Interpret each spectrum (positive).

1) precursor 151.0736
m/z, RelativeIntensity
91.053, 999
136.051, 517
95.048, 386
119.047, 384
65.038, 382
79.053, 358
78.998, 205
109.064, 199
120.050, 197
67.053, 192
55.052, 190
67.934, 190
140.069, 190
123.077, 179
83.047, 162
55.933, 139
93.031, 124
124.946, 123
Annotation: Likely formula C9H10O2 ([M+H]+, ion C9H11O2+). (p = 0.88). Elutes at 10.5 min.
Candidates for C9H10O2 [M+H]+, with the chance of each: 2-Methoxy-4-vinylphenol, C=Cc1ccc(O)c(OC)c1 0.32; 3,4-bis(ethenyl)-2-methoxyfuran, C=Cc1coc(OC)c1C=C 0.04; 7-methoxy-4-methylbicyclo[3.2.0]hepta-3,6-dien-2-one, COC1=CC2C(C)=CC(=O)C12 0.03; none of these 0.61
Annotated peaks: 65.038 = C5H5+ (loss of C4H6O2); 67.053 = C5H7+ (loss of C4H4O2); 79.053 = C6H7+ (loss of C3H4O2); 91.053 = C7H7+ (loss of C2H4O2); 95.048 = C6H7O+ (loss of C3H4O); 109.064 = C7H9O+ (loss of C2H2O); 119.047 = C8H7O+ (loss of CH4O); 136.051 = C8H8O2+•

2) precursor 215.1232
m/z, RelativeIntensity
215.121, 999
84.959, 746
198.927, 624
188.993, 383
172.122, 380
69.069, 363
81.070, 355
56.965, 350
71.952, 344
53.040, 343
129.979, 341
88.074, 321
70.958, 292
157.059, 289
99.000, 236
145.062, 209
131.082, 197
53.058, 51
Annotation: No confident match or formula. Elutes at 10.9 min.

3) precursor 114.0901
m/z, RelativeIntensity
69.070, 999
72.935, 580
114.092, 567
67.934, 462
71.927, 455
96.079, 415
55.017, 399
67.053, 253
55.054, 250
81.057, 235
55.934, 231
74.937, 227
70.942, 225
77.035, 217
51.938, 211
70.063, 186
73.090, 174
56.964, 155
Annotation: Likely formula C6H11NO ([M+H]+, ion C6H12NO+). Some main peaks are unassigned, so the spectrum may be mixed. Elutes at 10.6 min.

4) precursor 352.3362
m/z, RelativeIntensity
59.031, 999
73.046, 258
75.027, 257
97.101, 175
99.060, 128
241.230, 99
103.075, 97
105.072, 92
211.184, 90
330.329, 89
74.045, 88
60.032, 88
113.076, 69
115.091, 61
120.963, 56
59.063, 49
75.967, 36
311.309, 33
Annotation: By mass alone: 103.075 C5H11O2+, 97.101 C7H13+. Elutes at 10.5 min.

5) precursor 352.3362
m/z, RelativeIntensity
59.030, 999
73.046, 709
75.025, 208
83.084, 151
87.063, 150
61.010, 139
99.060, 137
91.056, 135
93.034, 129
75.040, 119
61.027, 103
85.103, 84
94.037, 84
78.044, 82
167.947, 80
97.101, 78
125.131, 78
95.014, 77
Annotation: By mass alone: 125.131 C9H17+, 97.101 C7H13+, 83.084 C6H11+, 61.027 C2H5O2+. Elutes at 10.9 min.

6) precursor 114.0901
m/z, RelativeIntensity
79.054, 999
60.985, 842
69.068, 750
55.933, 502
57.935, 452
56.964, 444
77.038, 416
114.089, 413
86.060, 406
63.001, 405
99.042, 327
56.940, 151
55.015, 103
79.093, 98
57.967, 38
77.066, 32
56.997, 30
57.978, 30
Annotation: Likely formula C6H11NO ([M+H]+, ion C6H12NO+). Some main peaks are unassigned, so the spectrum may be mixed. Elutes at 10.7 min.

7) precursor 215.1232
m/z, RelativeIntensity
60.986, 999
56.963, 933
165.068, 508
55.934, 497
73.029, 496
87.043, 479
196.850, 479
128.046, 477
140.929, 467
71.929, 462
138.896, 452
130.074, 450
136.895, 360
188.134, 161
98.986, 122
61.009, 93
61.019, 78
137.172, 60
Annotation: Unknown. Elutes at 10.6 min.

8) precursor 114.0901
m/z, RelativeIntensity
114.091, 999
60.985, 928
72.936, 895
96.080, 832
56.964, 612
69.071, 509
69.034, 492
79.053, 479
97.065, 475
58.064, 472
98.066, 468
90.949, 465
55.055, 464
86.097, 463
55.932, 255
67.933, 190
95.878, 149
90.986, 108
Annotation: Likely formula C6H11NO ([M+H]+, ion C6H12NO+). Elutes at 10.8 min.

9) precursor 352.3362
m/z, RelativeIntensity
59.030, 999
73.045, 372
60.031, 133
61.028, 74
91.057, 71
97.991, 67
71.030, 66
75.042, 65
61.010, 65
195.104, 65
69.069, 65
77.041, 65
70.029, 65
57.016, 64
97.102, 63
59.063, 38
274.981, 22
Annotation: By mass alone: 75.042 C3H7O2+, 69.069 C5H9+, 61.028 C2H5O2+. Elutes at 10.6 min.

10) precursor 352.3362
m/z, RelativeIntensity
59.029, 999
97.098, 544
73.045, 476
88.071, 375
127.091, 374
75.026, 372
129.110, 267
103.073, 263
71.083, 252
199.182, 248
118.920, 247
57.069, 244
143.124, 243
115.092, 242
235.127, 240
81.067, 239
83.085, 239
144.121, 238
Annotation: By mass alone: 83.085 C6H11+, 57.069 C4H9+. Elutes at 10.6 min.

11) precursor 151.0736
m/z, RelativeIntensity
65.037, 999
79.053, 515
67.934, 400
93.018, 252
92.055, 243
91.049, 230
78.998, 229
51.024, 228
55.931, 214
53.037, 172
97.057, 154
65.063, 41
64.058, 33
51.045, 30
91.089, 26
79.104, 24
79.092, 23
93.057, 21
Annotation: Ion formula probably C9H11O2+. Some main peaks are unassigned, so the spectrum may be mixed. Elutes at 10.4 min.

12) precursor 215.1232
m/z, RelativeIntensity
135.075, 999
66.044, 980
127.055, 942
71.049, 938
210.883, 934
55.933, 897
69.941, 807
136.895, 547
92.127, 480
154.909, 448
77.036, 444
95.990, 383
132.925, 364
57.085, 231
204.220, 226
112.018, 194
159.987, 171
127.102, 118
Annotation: By mass alone: 71.049 C4H7O+. Elutes at 11.0 min.

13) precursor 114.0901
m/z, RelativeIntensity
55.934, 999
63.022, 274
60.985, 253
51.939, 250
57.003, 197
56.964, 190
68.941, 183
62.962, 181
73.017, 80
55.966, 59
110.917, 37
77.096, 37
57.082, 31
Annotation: Reads as inorganic or metal-containing ion. (p = 0.80). Elutes at 10.5 min.

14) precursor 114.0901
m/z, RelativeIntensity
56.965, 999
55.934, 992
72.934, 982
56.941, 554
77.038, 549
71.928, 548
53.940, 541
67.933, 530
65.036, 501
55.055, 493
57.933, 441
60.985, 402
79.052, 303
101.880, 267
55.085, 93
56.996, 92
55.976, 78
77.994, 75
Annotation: Ion formula probably C6H12NO+. A better scan would help confirm this. Some main peaks are unassigned, so the spectrum may be mixed. Elutes at 10.6 min.

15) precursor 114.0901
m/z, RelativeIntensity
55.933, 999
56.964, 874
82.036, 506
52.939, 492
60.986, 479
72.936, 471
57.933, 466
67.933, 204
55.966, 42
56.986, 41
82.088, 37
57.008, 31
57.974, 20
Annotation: Reads as inorganic or metal-containing ion. (p = 0.80). Elutes at 10.8 min.

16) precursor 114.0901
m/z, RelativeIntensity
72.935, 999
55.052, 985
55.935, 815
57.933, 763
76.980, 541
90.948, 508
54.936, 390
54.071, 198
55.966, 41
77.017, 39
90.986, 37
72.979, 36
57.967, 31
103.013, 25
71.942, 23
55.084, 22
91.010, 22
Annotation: Reads as inorganic or metal-containing ion. (p = 0.80). Elutes at 10.8 min.

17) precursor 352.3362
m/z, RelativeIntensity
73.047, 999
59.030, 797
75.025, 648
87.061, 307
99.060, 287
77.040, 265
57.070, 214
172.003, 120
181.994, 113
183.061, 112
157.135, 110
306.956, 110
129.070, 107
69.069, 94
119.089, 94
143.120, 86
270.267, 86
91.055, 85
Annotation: By mass alone: 129.070 C10H9+, 69.069 C5H9+, 57.070 C4H9+. Elutes at 10.4 min.

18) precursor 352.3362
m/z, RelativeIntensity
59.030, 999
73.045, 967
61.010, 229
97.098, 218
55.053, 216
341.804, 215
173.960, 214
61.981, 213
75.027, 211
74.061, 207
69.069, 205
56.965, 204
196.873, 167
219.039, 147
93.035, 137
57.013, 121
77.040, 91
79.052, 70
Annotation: By mass alone: 69.069 C5H9+, 55.053 C4H7+. Elutes at 11.0 min.

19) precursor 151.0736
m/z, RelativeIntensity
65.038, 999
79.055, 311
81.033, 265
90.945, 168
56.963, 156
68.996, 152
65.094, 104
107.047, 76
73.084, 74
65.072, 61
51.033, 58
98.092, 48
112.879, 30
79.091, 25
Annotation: Ion formula probably C9H11O2+. (p = 0.75). Elutes at 10.5 min.
Annotated peaks: 65.038 = C5H5+ (loss of C4H6O2); 68.996 = C3HO2+ (loss of C6H10); 79.055 = C6H7+ (loss of C3H4O2); 81.033 = C5H5O+ (loss of C4H6O)

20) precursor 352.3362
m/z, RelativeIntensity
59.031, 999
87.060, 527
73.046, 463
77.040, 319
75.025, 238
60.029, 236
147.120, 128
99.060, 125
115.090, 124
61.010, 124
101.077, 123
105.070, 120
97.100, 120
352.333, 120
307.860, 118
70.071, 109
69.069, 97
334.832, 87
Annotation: By mass alone: 97.100 C7H13+, 69.069 C5H9+. Elutes at 11.0 min.

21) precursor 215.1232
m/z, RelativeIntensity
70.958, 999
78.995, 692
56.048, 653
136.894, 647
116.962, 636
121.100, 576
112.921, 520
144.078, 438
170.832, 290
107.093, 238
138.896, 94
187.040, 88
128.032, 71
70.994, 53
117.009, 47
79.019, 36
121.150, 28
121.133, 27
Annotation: Unknown. Elutes at 10.8 min.

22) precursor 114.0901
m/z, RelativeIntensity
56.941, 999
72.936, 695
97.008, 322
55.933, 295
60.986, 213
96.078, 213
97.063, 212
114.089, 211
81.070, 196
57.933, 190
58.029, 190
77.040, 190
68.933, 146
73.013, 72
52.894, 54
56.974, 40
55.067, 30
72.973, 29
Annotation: Likely formula C6H11NO ([M+H]+, ion C6H12NO+). Some main peaks are unassigned, so the spectrum may be mixed. Elutes at 10.5 min.

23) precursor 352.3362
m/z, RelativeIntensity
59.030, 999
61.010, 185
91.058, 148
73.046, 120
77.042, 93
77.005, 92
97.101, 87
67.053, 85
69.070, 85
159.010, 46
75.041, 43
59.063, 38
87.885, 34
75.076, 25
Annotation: By mass alone: 97.101 C7H13+, 69.070 C5H9+. Elutes at 10.9 min.

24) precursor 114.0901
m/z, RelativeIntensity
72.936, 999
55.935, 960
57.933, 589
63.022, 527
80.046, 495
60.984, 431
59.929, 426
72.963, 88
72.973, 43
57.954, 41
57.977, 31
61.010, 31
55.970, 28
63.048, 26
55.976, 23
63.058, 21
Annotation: Reads as inorganic or metal-containing ion. (p = 0.80). Elutes at 10.7 min.

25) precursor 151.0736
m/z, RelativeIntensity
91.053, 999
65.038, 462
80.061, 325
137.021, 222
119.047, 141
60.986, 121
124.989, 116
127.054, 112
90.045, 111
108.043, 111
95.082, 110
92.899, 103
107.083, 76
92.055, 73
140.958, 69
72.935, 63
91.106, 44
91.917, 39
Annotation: Likely formula C9H10O2 ([M+H]+, ion C9H11O2+). (p = 0.83). Elutes at 10.4 min.
Annotated peaks: 65.038 = C5H5+ (loss of C4H6O2); 90.045 = C7H6+•; 91.053 = C7H7+ (loss of C2H4O2); 119.047 = C8H7O+ (loss of CH4O)

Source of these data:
Organism: Brachypodium distachyon
MS platform: 6520 Quadrupole Time-of-Flight LC/MS
Preparation in this study: Nutrient solution centrifuged, 1.6 mL dried and redissolved in 100 uL water; 20 uL injected on C18 (Hypersil Gold AQ) column, water/acetonitrile formic acid gradient, Agilent 6520 qTOF, positive mode, m/z 100-1500.
Material: plant growth solution
Strain: Bd21 and SBW25
Study: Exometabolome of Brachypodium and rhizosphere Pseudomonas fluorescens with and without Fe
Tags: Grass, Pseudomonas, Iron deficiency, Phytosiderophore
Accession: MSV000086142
